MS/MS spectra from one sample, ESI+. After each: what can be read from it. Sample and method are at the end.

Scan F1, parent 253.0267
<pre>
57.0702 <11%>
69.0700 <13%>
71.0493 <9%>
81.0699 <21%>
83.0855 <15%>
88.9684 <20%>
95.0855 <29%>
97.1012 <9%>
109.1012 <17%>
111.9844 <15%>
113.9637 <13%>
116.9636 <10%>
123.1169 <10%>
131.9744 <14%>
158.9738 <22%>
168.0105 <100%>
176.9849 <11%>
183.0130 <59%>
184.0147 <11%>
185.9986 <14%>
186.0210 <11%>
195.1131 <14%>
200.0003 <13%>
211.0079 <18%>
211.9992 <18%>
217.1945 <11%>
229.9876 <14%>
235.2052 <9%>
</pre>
Low-mass fragments fit 71.0493 C4H7O+. Retention time: 0.5 min.

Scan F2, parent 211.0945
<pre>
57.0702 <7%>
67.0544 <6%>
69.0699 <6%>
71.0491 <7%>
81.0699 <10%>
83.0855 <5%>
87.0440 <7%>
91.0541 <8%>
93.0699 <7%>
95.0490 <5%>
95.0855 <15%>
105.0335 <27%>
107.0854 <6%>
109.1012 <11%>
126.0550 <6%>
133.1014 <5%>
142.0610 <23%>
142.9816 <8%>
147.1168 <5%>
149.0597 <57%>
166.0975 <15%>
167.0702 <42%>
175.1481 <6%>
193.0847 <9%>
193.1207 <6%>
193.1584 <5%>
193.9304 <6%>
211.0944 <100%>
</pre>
Best ion formula, uncertain: C9H16NaO4+. Another ion of the same compound would help confirm this. Retention time: 0.7 min.

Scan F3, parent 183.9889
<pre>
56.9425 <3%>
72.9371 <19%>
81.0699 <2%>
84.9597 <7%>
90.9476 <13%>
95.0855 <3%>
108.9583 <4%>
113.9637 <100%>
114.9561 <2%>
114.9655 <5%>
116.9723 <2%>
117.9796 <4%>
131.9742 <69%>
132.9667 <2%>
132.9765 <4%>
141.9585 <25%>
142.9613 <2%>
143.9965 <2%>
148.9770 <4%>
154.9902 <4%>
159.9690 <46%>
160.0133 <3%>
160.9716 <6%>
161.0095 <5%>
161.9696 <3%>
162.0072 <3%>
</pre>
Reads as inorganic or metal-containing ion. (p = 0.80). Retention time: 0.4 min.

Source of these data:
MS platform: Q Exactive
Run details: method: C18 positive ESI Q Exactive Plus; run type: blank
Title: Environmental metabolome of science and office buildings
